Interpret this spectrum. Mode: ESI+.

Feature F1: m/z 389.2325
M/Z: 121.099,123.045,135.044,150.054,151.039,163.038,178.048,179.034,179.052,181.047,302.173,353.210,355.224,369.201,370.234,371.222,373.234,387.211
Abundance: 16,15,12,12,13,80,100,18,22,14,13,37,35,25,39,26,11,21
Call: Low-mass fragments fit 123.045 C7H7O2+. RT 7.5 min.

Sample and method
Organism or sample type: Stachybotrys
Mass spectrometer: Xevo G2 Q-Tof
Title: Stachybotrys at
